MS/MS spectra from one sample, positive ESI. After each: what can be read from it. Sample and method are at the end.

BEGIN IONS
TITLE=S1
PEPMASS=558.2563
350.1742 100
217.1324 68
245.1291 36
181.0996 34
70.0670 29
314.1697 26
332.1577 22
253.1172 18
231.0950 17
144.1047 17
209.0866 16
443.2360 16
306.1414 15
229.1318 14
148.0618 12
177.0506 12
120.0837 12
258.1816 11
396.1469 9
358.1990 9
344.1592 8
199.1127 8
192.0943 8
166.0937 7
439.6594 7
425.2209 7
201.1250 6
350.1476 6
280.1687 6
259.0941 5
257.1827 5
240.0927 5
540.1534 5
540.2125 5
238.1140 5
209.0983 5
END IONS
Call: C27H36N5O8+; most likely C27H35N5O8 as [M+H]+. No structure assigned. Class: Polypeptides. A better scan would help confirm this. (p = 0.89). It comes off at 11.0 min.
Fragment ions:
177.0506: C5H9N2O5+
199.1127: C14H15O+
201.1250: C9H17N2O3+
231.0950: C4H15N4O7+
238.1140: C6H16N5O5+
245.1291: C14H17N2O2+
258.1816: C12H24N3O3+
259.0941: C10H15N2O6+
306.1414: C10H20N5O6+
332.1577: C12H22N5O6+
350.1476: C15H20N5O5+
358.1990: C16H28N3O6+
396.1469: C22H22NO6+

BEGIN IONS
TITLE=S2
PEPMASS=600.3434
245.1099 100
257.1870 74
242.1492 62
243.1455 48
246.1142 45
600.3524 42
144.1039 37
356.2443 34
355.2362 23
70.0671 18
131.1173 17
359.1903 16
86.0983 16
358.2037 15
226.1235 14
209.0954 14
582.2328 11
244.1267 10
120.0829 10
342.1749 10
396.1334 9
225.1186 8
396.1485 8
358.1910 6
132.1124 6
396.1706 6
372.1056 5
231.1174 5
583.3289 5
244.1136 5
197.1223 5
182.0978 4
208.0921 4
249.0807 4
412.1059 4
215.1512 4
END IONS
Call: C27H47N6O9+; most likely C27H46N6O9 as [M+H]+. No structure assigned. Class: Polypeptides. What was isolated is the M+1 isotope of that ion. (p = 0.89). It comes off at 11.0 min.

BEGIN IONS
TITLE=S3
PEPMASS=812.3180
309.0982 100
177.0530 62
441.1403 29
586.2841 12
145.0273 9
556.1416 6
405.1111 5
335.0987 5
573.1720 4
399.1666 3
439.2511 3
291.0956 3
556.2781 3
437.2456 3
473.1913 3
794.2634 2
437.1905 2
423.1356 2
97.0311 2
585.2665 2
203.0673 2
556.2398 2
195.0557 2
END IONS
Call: Ion formula probably C34H54NO21+. (p = 0.57). It comes off at 11.0 min.
Fragment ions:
309.0982: C15H17O7+
335.0987: C13H19O10+
405.1111: C27H17O4+
441.1403: C20H25O11+

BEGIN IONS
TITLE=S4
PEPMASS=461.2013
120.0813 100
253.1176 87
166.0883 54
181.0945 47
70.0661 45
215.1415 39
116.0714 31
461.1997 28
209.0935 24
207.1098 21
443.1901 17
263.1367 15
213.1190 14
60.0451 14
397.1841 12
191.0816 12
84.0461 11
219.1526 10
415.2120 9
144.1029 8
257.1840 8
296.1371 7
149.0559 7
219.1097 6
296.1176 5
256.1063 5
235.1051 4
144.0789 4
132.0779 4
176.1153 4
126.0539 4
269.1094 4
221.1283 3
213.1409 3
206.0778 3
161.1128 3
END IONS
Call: C22H29N4O7+; most likely C22H28N4O7 as [M+H]+. No structure assigned. (p = 0.81). It comes off at 11.0 min.
Fragment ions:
60.0451: C2H6NO+
70.0661: C4H8N+
116.0714: C5H10NO2+
120.0813: C8H10N+
132.0779: C4H10N3O2+
144.1029: C7H14NO2+
149.0559: C4H9N2O4+
181.0945: C4H13N4O4+
191.0816: C10H11N2O2+
207.1098: C6H15N4O4+
209.0935: C10H13N2O3+
213.1190: C5H17N4O5+
215.1415: C13H17N3+•
219.1097: C7H15N4O4+
235.1051: C7H15N4O5+
253.1176: C12H17N2O4+
263.1367: C9H19N4O5+
296.1176: C20H14N3+
397.1841: C18H27N3O7+•
461.1997: C22H29N4O7+ (precursor)

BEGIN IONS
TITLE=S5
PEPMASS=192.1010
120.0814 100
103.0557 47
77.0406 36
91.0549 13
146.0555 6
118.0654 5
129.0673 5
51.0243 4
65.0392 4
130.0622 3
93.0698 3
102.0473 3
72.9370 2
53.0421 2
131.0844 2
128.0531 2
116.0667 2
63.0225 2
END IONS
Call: Composition C11H14NO2+; not identified further. A better scan would help confirm this. (p = 0.91). It comes off at 11.0 min.
Fragment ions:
91.0549: C7H7+
118.0654: C8H8N+
120.0814: C8H10N+

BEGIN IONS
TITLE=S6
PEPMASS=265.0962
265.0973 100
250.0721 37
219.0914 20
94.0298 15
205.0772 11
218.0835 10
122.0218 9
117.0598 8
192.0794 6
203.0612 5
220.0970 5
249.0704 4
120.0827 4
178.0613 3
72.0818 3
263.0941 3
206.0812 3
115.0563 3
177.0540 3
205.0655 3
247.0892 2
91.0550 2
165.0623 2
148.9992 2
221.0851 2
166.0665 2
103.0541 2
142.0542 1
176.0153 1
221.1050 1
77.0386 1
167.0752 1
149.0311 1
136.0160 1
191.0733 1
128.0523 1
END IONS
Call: Ion formula probably C16H13N2O2+. A better scan would help confirm this. It comes off at 11.0 min.

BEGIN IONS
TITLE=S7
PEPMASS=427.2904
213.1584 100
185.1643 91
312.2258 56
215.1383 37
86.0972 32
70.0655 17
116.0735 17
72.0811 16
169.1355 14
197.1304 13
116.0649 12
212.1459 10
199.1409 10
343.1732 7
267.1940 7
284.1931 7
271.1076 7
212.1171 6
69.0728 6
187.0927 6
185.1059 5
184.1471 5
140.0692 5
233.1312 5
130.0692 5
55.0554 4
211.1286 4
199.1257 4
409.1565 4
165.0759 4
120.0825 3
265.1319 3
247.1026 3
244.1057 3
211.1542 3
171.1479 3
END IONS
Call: Composition C21H39N4O5+; not identified further. A better scan would help confirm this. It comes off at 11.0 min.

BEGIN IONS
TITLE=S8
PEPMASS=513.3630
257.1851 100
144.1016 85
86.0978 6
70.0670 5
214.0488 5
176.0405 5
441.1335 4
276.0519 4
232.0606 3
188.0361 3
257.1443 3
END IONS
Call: Ion formula probably C26H49N4O6+. Class: Carboxylic acids and derivatives. (p = 0.81). It comes off at 11.0 min.
Fragment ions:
86.0978: C5H12N+
144.1016: C7H14NO2+
257.1851: C13H25N2O3+

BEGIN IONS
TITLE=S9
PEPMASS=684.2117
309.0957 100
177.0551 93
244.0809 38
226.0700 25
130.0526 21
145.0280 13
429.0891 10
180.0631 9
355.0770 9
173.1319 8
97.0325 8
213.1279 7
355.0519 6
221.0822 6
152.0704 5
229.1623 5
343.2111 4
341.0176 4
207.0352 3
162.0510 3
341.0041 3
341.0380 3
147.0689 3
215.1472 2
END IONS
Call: Ion formula probably C30H38NO17+. (p = 0.69). It comes off at 11.0 min.
Fragment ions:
145.0280: C9H5O2+
152.0704: C8H10NO2+
173.1319: C13H17+
177.0551: C10H9O3+
213.1279: C15H17O+
221.0822: C12H13O4+
244.0809: C10H14NO6+
309.0957: C15H17O7+
343.2111: C18H31O6+
355.0519: C11H15O13+
429.0891: C14H21O15+

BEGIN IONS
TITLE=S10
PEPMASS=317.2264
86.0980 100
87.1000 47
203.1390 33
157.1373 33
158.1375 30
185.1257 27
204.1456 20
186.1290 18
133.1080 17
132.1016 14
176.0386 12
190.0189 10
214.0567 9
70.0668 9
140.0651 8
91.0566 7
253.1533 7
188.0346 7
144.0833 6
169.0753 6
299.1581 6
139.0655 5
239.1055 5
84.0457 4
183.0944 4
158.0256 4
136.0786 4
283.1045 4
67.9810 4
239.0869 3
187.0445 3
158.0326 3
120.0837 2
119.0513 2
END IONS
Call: Ion formula probably C15H30N3O4+. What was isolated is the M+1 isotope of that ion. It comes off at 11.1 min.

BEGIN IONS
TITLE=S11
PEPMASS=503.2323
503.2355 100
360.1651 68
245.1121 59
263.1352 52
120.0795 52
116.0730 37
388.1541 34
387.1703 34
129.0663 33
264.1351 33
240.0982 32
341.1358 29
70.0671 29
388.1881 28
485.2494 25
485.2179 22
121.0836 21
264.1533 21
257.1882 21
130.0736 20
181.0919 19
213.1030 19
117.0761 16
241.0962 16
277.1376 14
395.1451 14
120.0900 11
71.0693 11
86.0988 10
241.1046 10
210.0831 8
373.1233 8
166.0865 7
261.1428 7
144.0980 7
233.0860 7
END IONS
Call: C24H32N5O7+; most likely C24H31N5O7 as [M+H]+. No structure assigned. What was isolated is the M+1 isotope of that ion. (p = 0.88). It comes off at 11.1 min.

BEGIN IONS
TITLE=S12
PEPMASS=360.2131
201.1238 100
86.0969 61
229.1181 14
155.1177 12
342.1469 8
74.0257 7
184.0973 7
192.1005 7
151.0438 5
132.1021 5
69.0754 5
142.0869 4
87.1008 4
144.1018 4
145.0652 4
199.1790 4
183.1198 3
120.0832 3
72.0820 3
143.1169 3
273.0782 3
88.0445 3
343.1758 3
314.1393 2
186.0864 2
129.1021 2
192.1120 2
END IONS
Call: [M+H]+ of C16H29N3O6; a weak lead is Asp-Leu-Ile, CCC(C)C(NC(=O)C(CC(C)C)NC(=O)C(N)CC(=O)O)C(=O)O or something close to it. (p = 0.51). It comes off at 11.1 min.
Fragment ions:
86.0969: C5H12N+
132.1021: C6H14NO2+
142.0869: C7H12NO2+
155.1177: C8H15N2O+
184.0973: C9H14NO3+
201.1238: C9H17N2O3+
229.1181: C10H17N2O4+

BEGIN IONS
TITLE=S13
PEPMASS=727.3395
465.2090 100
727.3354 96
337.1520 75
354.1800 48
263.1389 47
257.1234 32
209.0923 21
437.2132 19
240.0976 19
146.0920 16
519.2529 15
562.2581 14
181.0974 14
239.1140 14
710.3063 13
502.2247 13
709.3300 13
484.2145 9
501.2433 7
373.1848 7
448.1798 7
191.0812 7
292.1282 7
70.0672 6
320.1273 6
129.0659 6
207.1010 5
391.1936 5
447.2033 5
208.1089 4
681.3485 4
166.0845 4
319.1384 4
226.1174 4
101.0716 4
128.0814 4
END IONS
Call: Losses from the precursor: H2O to 709.3300. Fragments with one fitting formula: 146.0920 C5H12N3O2+, 129.0659 C5H9N2O2+. Candidate ion formulas, none certain: C33H51N4O14+ (score 0.13, explains 100%). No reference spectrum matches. It comes off at 11.1 min.

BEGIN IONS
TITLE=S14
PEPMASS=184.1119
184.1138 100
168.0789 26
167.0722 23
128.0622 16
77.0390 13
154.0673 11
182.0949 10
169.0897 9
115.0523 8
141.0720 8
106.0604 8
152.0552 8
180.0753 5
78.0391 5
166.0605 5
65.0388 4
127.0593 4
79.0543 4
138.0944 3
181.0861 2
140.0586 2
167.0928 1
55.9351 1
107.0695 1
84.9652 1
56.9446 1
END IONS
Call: C13H14N+; most likely C13H13N as [M+H]+. No structure assigned. It comes off at 11.1 min.

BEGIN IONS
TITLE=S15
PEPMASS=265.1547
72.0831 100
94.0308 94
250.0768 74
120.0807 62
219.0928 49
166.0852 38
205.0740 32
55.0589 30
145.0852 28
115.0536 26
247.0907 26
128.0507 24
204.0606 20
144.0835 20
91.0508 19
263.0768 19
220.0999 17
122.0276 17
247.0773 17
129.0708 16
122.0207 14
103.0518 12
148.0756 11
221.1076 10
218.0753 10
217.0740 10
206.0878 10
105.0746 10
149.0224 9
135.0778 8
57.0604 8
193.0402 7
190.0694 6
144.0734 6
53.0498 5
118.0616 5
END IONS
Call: Ion formula probably C14H21N2O3+. It comes off at 11.1 min.

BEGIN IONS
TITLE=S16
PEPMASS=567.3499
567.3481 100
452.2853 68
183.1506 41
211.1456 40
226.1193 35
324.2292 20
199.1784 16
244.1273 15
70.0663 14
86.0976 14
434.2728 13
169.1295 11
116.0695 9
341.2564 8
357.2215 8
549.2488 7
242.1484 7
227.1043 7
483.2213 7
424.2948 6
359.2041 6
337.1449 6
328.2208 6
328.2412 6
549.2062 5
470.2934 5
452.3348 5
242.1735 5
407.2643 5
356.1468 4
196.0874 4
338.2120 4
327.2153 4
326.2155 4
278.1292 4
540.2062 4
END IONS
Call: Ion formula probably C27H47N6O7+. (p = 0.57). It comes off at 11.1 min.
Chance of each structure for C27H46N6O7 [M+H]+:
CCC(C)C(NC(=O)C1CCCN1)C(=O)NC(CCC(N)=O)C(=O)NC(C(=O)N1CCCC1C(=O)O)C(C)CC (in silico), p=5%
CCC(C)C(NC(=O)C1CCCN1)C(=O)NC(CC(C)C)C(=O)N1CCCC1C(=O)NC(CCC(N)=O)C(=O)O (in silico), p=3%
CCC(C)C(NC(=O)C1CCCN1C(=O)C(N)CC(C)C)C(=O)NC(CCC(N)=O)C(=O)N1CCCC1C(=O)O (in silico), p=3%
none of these, p=89%
Fragment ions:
70.0663: C4H8N+
86.0976: C5H12N+
183.1506: C10H19N2O+
196.0874: C12H10N3+
211.1456: C11H19N2O2+
226.1193: C10H16N3O3+
242.1484: C9H18N6O2+•
244.1273: C5H18N5O6+
278.1292: C17H16N3O+
324.2292: C17H30N3O3+
328.2208: C11H30N5O6+
341.2564: C17H33N4O3+
356.1468: C15H22N3O7+
452.2853: C22H38N5O5+
567.3481: C27H47N6O7+ (precursor)

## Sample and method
Source given for the study: vinegar
Instrument: Agilent 5977B,  TripleTOF5600
Material: commercial vinegar
Title: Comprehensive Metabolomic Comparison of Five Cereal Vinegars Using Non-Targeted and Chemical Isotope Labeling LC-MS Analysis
Tags: GC-MS, LC-MS
